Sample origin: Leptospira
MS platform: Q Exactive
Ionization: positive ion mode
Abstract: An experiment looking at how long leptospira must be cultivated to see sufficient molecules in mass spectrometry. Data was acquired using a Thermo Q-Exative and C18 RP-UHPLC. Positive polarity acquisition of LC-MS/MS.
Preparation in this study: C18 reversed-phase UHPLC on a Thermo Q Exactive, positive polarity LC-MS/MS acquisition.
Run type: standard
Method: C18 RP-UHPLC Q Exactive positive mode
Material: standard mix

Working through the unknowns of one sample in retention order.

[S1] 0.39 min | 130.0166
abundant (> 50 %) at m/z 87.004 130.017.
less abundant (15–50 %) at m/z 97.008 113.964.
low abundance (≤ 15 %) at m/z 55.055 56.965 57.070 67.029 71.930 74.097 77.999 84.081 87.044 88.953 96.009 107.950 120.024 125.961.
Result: Low-mass fragments fit 67.029 C3H3N2+, 55.055 C4H7+. No formula scored well. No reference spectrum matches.

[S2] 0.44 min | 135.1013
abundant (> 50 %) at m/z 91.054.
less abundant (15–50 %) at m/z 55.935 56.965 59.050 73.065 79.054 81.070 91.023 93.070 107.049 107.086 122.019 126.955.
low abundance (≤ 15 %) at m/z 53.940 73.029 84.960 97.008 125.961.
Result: Ion formula probably C6H15O3+. Some main peaks are unassigned, so the spectrum may be mixed.

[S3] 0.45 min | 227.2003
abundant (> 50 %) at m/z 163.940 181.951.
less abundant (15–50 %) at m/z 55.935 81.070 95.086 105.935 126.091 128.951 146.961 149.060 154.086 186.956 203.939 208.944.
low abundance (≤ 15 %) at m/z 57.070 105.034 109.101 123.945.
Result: Ion formula probably C14H27O2+. The call may need more than this one scan. Some main peaks are unassigned, so the spectrum may be mixed.

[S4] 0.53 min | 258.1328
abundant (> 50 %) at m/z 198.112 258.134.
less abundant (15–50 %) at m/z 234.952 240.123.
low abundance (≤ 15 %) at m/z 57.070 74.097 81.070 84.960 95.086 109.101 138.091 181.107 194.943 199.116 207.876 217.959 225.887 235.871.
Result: Ion formula probably C12H20NO5+. Estimated probability 0.83.
Chance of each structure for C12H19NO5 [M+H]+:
CC(=O)OCC1C(OC(C)=O)CN2CCC(O)C12 (18%)
other (82%)
Annotated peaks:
57.070 C4H9+
74.097 C4H12N+
81.070 C6H9+
95.086 C7H11+
109.101 C8H13+
138.091 C8H12NO+
181.107 C7H17O5+ (C5H3N lost)
198.112 C10H16NO3+ (C2H4O2 lost)
240.123 C12H18NO4+ (H2O lost)
258.134 precursor

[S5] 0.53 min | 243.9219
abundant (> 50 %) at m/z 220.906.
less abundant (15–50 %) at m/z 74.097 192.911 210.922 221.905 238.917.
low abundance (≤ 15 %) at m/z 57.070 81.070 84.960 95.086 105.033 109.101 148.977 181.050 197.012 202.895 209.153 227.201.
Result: No formula scored well. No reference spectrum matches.

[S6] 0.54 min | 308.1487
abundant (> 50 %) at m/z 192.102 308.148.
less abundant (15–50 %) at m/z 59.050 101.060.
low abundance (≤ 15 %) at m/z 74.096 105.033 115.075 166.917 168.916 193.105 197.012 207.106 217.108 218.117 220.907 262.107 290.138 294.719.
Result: Ion C16H22NO5+, likely [M+H]+ of C16H21NO5; structure open. Estimated probability 0.72.
Chance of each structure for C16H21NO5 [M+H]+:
diethyl 2-acetamido-2-benzylpropanedioate, CCOC(=O)C(Cc1ccccc1)(NC(C)=O)C(=O)OCC (26%)
CCOC(=O)C1CC2c3cc(OC)c(OC)cc3CCN2O1 (3%)
other (71%)
Annotated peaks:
59.050 C3H7O+
74.096 C4H12N+
101.060 C5H9O2+
105.033 C7H5O+
115.075 C6H11O2+
192.102 C11H14NO2+
218.117 C13H16NO2+ (C3H6O3 lost)
262.107 C14H16NO4+ (C2H6O lost)
290.138 C16H20NO4+ (H2O lost)
308.148 precursor

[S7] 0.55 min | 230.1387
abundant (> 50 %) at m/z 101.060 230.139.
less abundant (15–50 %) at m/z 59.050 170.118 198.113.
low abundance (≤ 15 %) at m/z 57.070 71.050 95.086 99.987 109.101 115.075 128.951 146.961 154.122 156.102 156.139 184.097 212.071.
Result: Ion C11H20NO4+, likely [M+H]+ of C11H19NO4; structure open. Estimated probability 0.71.
Annotated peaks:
57.070 C4H9+
59.050 C3H7O+
95.086 C7H11+
101.060 C5H9O2+
109.101 C8H13+
115.075 C6H11O2+
156.102 C8H14NO2+ (C3H6O2 lost)
170.118 C9H16NO2+ (C2H4O2 lost)
184.097 C9H14NO3+ (C2H6O lost)
198.113 C10H16NO3+ (CH4O lost)
230.139 precursor

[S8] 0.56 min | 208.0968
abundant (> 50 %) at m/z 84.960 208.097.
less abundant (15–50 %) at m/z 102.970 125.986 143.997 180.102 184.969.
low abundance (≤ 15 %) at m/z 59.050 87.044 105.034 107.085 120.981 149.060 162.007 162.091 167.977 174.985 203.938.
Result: Ion formula probably C11H14NO3+. The call may need more than this one scan. Some main peaks are unassigned, so the spectrum may be mixed.

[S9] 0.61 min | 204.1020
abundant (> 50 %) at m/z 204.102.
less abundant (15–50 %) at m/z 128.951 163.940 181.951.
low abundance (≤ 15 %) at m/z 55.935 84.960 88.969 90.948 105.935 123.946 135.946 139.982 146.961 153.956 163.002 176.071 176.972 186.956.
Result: Reads as inorganic or metal-containing ion. Estimated probability 0.80.

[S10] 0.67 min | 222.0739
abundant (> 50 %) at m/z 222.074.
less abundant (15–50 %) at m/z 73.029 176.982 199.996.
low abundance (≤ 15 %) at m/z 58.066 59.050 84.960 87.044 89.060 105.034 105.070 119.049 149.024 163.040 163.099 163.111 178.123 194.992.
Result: Low-mass fragments fit 89.060 C4H9O2+, 87.044 C4H7O2+, 73.029 C3H5O2+, 59.050 C3H7O+, 58.066 C3H8N+. Commonly read as 89.060 (polyethylene glycol unit), though other structures fit. No formula scored well. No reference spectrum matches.

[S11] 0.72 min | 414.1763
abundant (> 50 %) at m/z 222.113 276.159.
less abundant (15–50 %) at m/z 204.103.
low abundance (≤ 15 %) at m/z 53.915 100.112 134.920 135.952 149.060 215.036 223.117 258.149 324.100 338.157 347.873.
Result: Ion C19H28NO9+, likely [M+H]+ of C19H27NO9; structure open. Estimated probability 0.71.
Annotated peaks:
100.112 C6H14N+
149.060 C9H9O2+
222.113 C12H16NO3+
258.149 C16H20NO2+
276.159 C16H22NO3+

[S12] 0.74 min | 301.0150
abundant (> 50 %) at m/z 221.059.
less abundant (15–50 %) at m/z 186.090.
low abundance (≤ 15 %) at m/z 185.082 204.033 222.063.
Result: Neutral losses: SO3 to 221.059. Formula candidates: C10H10ClN4O3S+, score 0.15. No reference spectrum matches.

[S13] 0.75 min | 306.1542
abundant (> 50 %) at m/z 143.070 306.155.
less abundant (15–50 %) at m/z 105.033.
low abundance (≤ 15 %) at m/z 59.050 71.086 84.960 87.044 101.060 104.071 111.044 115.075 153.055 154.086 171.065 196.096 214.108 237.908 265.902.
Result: Formula candidates: C13H24NO7+, score 0.59. Under C13H24NO7+: assigned ions: 214.108 C10H16NO4+, 196.096 C10H14NO3+, 171.065 C8H11O4+, 154.086 C8H12NO2+, 153.055 C8H9O3+, 143.070 C7H11O3+, 115.075 C6H11O2+, 111.044 C6H7O2+, 105.033 C7H5O+, 101.060 C5H9O2+, 87.044 C4H7O2+, 71.086 C5H11+, 59.050 C3H7O+. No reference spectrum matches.

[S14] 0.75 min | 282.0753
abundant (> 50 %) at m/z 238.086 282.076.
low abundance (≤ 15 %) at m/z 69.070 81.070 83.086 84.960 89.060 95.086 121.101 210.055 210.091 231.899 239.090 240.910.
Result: Ion formula probably C16H12NO4+. Estimated probability 0.63.
Annotated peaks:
210.055 C13H8NO2+ (C3H4O2 lost)
210.091 C14H12NO+ (C2O3 lost)
238.086 C15H12NO2+ (CO2 lost)
282.076 precursor

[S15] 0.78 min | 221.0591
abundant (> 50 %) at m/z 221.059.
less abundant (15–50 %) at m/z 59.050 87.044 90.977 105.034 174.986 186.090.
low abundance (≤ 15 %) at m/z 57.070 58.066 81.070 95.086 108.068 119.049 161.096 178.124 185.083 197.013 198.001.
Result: Ion formula probably C10H10ClN4+. The call may need more than this one scan.

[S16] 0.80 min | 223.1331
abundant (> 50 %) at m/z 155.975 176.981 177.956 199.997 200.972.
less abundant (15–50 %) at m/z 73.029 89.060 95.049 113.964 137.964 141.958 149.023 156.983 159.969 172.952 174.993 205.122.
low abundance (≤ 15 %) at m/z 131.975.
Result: Reads as inorganic or metal-containing ion. Estimated probability 0.80.

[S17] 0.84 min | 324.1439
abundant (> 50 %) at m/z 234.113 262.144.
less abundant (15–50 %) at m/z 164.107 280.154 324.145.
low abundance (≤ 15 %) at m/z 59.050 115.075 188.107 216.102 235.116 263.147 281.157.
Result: Ion formula probably C16H22NO6+. Estimated probability 0.63.
Annotated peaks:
115.075 C6H11O2+
164.107 C10H14NO+
216.102 C13H14NO2+
234.113 C13H16NO3+ (C3H6O3 lost)
262.144 C15H20NO3+ (CH2O3 lost)
280.154 C15H22NO4+ (CO2 lost)
324.145 precursor

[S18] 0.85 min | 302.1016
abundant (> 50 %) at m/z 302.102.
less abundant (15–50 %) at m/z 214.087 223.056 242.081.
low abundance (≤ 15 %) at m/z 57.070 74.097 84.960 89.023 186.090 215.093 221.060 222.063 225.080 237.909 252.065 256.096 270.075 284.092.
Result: Ion formula probably C16H16NO5+. Estimated probability 0.69.
Annotated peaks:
57.070 C4H9+
89.023 C3H5O3+
214.087 C13H12NO2+ (C3H4O3 lost)
215.093 C13H13NO2+•
221.060 C15H9O2+ (CH7NO3 lost)
225.080 C14H11NO2+•
242.081 C14H12NO3+ (C2H4O2 lost)
252.065 C15H10NO3+ (CH6O2 lost)
256.096 C15H14NO3+ (CH2O2 lost)
270.075 C15H12NO4+ (CH4O lost)
284.092 C16H14NO4+ (H2O lost)
302.102 precursor

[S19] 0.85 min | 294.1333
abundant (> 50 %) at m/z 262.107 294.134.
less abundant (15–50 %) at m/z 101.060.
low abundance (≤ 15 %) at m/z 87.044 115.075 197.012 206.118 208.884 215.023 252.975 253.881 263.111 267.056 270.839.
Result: Ion C15H20NO5+, likely [M+H]+ of C15H19NO5; structure open. Estimated probability 0.71.
Annotated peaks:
87.044 C4H7O2+
101.060 C5H9O2+
115.075 C6H11O2+
206.118 C12H16NO2+ (C3H4O3 lost)
262.107 C14H16NO4+ (CH4O lost)
294.134 precursor

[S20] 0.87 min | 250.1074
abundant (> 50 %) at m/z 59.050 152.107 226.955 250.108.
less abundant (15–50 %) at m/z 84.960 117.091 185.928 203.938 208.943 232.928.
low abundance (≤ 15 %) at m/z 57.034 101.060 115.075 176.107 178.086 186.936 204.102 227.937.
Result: Ion formula probably C13H16NO4+.

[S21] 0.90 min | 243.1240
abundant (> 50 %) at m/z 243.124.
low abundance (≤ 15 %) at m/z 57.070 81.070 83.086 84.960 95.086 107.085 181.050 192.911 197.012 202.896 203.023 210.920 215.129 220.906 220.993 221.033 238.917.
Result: Neutral losses: CO to 215.129. Low-mass fragments fit 107.085 C8H11+, 95.086 C7H11+, 83.086 C6H11+, 57.070 C4H9+. No formula scored well. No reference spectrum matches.

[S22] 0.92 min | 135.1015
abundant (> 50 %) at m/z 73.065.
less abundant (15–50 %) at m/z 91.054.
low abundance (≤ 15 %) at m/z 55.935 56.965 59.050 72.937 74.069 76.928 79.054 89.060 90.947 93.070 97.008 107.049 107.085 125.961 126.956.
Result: [M+H]+ of C6H14O3; best candidate, uncertain: 2-(2-Ethoxyethoxy)ethanol, CCOCCOCCO. The call may need more than this one scan. Estimated probability 0.54.
Chance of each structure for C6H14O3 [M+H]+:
2-(2-Ethoxyethoxy)ethanol, CCOCCOCCO (54%)
other (46%)
Annotated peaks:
59.050 C3H7O+ (C3H8O2 lost)
73.065 C4H9O+ (C2H6O2 lost)
89.060 C4H9O2+ (C2H6O lost)

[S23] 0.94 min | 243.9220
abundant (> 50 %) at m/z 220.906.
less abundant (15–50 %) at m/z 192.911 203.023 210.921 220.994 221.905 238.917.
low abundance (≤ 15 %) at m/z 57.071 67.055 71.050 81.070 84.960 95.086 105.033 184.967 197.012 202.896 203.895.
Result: No formula scored well. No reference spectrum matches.

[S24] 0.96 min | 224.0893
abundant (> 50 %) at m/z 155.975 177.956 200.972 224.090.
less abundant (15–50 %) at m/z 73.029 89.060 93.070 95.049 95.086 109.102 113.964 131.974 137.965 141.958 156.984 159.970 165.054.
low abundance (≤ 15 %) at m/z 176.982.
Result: Low-mass fragments fit 95.086 C7H11+, 93.070 C7H9+, 89.060 C4H9O2+, 73.029 C3H5O2+. Commonly read as 89.060 (polyethylene glycol unit), though other structures fit. No formula scored well. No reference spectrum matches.

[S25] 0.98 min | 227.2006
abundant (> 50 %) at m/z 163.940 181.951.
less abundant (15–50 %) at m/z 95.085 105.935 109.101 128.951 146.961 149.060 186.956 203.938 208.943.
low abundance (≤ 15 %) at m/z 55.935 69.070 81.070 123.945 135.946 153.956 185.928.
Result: Ion formula probably C14H27O2+. The call may need more than this one scan. Some main peaks are unassigned, so the spectrum may be mixed.
